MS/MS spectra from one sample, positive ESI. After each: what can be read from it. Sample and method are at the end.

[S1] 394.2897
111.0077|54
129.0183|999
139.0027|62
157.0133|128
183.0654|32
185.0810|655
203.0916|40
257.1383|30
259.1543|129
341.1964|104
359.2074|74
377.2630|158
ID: Precursor loses NH3 to 377.2630. Best ion formula, uncertain: C21H37N4O3+. What was isolated is the M+1 isotope of that ion. Eluted at 572 s.

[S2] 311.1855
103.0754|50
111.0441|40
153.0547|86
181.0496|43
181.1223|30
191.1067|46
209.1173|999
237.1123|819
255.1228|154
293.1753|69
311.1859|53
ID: Precursor loses C4H8 to 255.1228. Main product ions: 237.1123 C13H17O4+, 209.1173 C12H17O3+. C17H27O5+; most likely C17H26O5 as [M+H]+. No structure assigned. Eluted at 563 s.

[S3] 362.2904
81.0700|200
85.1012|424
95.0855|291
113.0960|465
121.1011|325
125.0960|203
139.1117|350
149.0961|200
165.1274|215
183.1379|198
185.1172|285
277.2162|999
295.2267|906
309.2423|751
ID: Peaks explained: 309.2423 C19H33O3+, 295.2267 C18H31O3+, 277.2162 C18H29O2+, 113.0960 C7H13O+. A weak lead: FA 18:1;O3 methyl ester, C19H36O5, [M+NH4]+. Eluted at 582 s.

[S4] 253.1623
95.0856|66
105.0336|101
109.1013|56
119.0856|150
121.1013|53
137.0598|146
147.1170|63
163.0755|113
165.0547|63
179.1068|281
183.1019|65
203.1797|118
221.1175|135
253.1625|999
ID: Best ion formula, uncertain: C15H25OS+. A better scan would help confirm this. Eluted at 579 s.

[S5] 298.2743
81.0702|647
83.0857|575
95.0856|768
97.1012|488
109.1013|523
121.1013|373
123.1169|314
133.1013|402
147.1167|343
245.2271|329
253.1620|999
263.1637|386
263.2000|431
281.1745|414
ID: Ion formula C18H36NO2+; adduct and structure open. Eluted at 568 s.

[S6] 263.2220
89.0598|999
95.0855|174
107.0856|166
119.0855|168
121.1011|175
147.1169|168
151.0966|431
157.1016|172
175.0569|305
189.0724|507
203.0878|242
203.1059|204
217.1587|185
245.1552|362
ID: Fragments: 151.0966 C6H15O4+, 147.1169 C11H15+, 121.1011 C9H13+, 95.0855 C7H11+. C14H31O4+; most likely C14H30O4 as [M+H]+. No structure assigned. Eluted at 578 s.

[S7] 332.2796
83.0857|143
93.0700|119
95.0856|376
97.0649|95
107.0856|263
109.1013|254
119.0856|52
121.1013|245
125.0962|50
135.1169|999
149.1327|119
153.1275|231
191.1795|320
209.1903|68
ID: Fragment formulas: 153.1275 C10H17O+, 135.1169 C10H15+, 121.1013 C9H13+, 109.1013 C8H13+, 107.0856 C8H11+, 95.0856 C7H11+. C18H38NO4+; most likely C18H34O4 as [M+NH4]+. No structure assigned. Eluted at 584 s.
Candidates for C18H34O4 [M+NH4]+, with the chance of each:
  CC(C)CC(C)(C#CC(C)(CC(C)C)OCCO)OCCO (29%)
  not listed (71%)

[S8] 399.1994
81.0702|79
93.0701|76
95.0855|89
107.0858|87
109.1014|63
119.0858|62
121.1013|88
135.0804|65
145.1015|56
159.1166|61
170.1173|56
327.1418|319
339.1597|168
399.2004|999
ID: C18H32NaO8+; most likely C18H32O8 as [M+Na]+. No structure assigned. Eluted at 576 s.

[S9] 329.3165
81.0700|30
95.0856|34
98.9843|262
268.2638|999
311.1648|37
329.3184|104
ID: Tentatively N,N-dimethyl-3-(tetradecanoylamino)propan-1-amine oxide, CCCCCCCCCCCCCC(=O)NCCC[N+](C)(C)[O-] or a related isomer (C19H40N2O2, [M+H]+). Class: Fatty Acyls. Eluted at 575 s.
Candidates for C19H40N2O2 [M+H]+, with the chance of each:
  N,N-dimethyl-3-(tetradecanoylamino)propan-1-amine oxide, CCCCCCCCCCCCCC(=O)NCCC[N+](C)(C)[O-] (69%)
  not listed (31%)

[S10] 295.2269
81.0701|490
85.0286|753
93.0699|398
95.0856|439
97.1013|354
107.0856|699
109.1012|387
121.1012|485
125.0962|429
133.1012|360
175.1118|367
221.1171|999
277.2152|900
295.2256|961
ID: Precursor loses H2O to 277.2152. Ion formula C18H31O3+; adduct and structure open. A better scan would help confirm this. Eluted at 583 s.

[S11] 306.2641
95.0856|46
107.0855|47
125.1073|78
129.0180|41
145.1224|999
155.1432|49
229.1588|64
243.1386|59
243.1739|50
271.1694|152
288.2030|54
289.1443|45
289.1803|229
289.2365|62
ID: Fragments: 289.2365 C16H33O4+, 155.1432 C10H19O+, 145.1224 C8H17O2+. Best ion formula, uncertain: C16H36NO4+. Eluted at 569 s.

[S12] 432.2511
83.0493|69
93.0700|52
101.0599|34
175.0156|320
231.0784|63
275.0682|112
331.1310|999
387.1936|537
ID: Precursor loses C2H7N to 387.1936. Fragments with one fitting formula: 93.0700 C7H9+, 83.0493 C5H7O+. Candidate ion formulas, none certain: C21H39NO6P+ (92% of fragment height). Eluted at 580 s.

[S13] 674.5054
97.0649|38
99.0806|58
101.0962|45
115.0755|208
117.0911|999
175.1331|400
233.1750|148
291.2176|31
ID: Main product ions: 233.1750 C12H25O4+, 175.1331 C9H19O3+, 117.0911 C6H13O2+, 115.0755 C6H11O2+. Likely PPG (11), CC(O)COC(C)COC(C)COC(C)COC(C)COC(C)COC(C)COC(C)COC(C)COC(C)COC(C)CO (C33H68O12, [M+NH4]+). Class: Organooxygen compounds. Eluted at 581 s.
Candidates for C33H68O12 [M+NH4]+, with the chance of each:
  PPG (11), CC(O)COC(C)COC(C)COC(C)COC(C)COC(C)COC(C)COC(C)COC(C)COC(C)COC(C)CO (71%)
  not listed (29%)

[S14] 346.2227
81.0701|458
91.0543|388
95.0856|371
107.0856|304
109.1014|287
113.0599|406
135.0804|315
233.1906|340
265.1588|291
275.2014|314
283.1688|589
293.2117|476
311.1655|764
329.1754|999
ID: Ion formula C17H32NO6+; adduct and structure open. A better scan would help confirm this. Eluted at 571 s.

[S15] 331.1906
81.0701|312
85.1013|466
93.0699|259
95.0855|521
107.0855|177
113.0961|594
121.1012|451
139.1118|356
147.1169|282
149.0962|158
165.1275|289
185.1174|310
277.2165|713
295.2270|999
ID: Fragment formulas: 121.1012 C9H13+, 113.0961 C7H13O+, 95.0855 C7H11+, 85.1013 C6H13+. Ion formula C20H27O4+; adduct and structure open. Eluted at 555 s.

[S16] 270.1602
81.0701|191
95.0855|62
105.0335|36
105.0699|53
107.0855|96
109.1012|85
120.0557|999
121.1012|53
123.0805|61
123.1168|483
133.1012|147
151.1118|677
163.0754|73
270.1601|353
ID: Fragments: 151.1118 C10H15O+, 133.1012 C10H13+, 123.1168 C9H15+, 120.0557 C6H6N3+, 107.0855 C8H11+, 81.0701 C6H9+. C16H20N3O+; most likely C16H19N3O as [M+H]+. No structure assigned. Eluted at 565 s.

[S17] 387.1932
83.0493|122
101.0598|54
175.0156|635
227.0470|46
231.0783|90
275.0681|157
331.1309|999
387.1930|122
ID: Precursor loses C4H8 to 331.1309. Best ion formula, uncertain: C21H27N2O5+. A better scan would help confirm this. Eluted at 580 s.

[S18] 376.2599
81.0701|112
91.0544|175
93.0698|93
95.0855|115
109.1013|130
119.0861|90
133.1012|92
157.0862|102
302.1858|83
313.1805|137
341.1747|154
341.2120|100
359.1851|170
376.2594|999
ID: Best ion formula, uncertain: C21H34N3O3+. A better scan would help confirm this. Eluted at 573 s.

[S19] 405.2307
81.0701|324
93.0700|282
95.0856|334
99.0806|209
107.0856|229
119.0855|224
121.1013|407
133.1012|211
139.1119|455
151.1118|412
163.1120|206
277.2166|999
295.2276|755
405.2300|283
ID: Candidate ion formulas, none certain: C20H37O6S+ (96% of fragment height). If right, neutral C20H36O6S, [M+H]+. Under C20H37O6S+: main product ions: 295.2276 C18H31O3+, 277.2166 C18H29O2+, 139.1119 C9H15O+. Eluted at 553 s.

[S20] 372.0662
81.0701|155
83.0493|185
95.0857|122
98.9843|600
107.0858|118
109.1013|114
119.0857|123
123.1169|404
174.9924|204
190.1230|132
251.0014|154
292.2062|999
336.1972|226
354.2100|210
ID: Fragments with one fitting formula: 123.1169 C9H15+, 119.0857 C9H11+, 95.0857 C7H11+, 83.0493 C5H7O+, 81.0701 C6H9+. Eluted at 567 s.

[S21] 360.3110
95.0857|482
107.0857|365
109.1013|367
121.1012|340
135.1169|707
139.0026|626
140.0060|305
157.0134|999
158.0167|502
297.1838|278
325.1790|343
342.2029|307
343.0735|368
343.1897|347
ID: C20H42NO4+; most likely C20H38O4 as [M+NH4]+. No structure assigned. A better scan would help confirm this. Eluted at 585 s.

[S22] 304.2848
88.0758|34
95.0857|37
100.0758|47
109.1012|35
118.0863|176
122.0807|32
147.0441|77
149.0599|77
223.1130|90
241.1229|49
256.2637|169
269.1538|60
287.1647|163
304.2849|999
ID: Main product ions: 256.2637 C16H34NO+, 118.0863 C5H12NO2+, 100.0758 C5H10NO+. Best ion formula, uncertain: C17H38NO3+. Eluted at 557 s.

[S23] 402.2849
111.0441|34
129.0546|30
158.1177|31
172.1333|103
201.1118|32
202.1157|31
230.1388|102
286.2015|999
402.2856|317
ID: Assigned ions: 286.2015 C15H28NO4+, 172.1333 C9H18NO2+. Tentatively butyl 3-[bis(3-butoxy-3-oxopropyl)amino]propanoate, CCCCOC(=O)CCN(CCC(=O)OCCCC)CCC(=O)OCCCC (C21H39NO6, [M+H]+). Eluted at 561 s.
Candidates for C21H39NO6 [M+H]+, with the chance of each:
  butyl 3-[bis(3-butoxy-3-oxopropyl)amino]propanoate, CCCCOC(=O)CCN(CCC(=O)OCCCC)CCC(=O)OCCCC (52%)
  CC(C)COC(=O)CCN(CCC(=O)OCC(C)C)CCC(=O)OCC(C)C (9%)
  not listed (39%)

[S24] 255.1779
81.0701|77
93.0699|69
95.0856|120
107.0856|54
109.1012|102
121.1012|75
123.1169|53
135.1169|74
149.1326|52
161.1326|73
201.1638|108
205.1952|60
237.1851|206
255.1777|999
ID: Best ion formula, uncertain: C15H27OS+. A better scan would help confirm this. Eluted at 584 s.

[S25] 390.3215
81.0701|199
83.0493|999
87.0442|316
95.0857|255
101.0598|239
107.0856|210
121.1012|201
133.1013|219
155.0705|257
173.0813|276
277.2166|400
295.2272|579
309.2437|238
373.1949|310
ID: Assigned ions: 295.2272 C18H31O3+, 277.2166 C18H29O2+, 87.0442 C4H7O2+, 83.0493 C5H7O+. C21H44NO5+; most likely C21H40O5 as [M+NH4]+. No structure assigned. Eluted at 583 s.

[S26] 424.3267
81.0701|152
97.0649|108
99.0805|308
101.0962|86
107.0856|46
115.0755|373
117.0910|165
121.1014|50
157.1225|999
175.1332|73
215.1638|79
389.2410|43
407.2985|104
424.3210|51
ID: Fragments: 157.1225 C9H17O2+, 117.0910 C6H13O2+, 115.0755 C6H11O2+, 99.0805 C6H11O+. Tentatively C=CCOCC(C)OCC(C)OCC(C)OCC(C)OCC(C)OCC(C)O or a related isomer (C21H42O7, [M+NH4]+). Class: Organooxygen compounds. Eluted at 560 s.
Candidates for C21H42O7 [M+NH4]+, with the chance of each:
  C=CCOCC(C)OCC(C)OCC(C)OCC(C)OCC(C)OCC(C)O (41%)
  not listed (59%)

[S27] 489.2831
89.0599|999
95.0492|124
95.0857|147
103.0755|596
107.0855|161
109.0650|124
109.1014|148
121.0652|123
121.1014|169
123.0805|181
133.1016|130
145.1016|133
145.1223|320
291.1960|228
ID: C26H42NaO7+; most likely C26H42O7 as [M+Na]+. No structure assigned. This ion alone may not settle the call. Eluted at 579 s.

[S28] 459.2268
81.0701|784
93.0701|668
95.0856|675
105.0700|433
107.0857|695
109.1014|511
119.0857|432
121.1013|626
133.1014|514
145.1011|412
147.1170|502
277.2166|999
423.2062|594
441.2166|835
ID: Precursor loses H2O to 441.2166, 2 H2O to 423.2062. Candidate ion formulas, none certain: C19H41O8P2+ (100% of fragment height); C28H31N2O4+ (96% of fragment height); C24H37NaO5P+ (100% of fragment height). If right, neutral C19H40O8P2, [M+H]+. Under C19H41O8P2+: main product ions: 441.2166 C19H39O7P2+, 277.2166 C18H29O2+, 107.0857 C8H11+, 81.0701 C6H9+. Eluted at 580 s.

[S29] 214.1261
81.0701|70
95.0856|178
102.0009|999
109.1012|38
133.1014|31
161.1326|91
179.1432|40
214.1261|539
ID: Likely Octhilinone, CCCCCCCCn1sccc1=O (C11H19NOS, [M+H]+). Eluted at 571 s.
Candidates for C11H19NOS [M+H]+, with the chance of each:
  Octhilinone, CCCCCCCCn1sccc1=O (90%)
  not listed (10%)

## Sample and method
Source given for the study: environmental samples
Mass spectrometer: Q Exactive
Preparation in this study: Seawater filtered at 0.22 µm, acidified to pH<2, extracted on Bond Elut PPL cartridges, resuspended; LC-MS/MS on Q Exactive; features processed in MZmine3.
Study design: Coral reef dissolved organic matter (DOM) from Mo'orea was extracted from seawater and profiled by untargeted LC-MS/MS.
Method: Q Exactive LC-MS/MS, PPL extract
Material: seawater DOM (PPL extract)
Setting: coral reef, Mo'orea
Data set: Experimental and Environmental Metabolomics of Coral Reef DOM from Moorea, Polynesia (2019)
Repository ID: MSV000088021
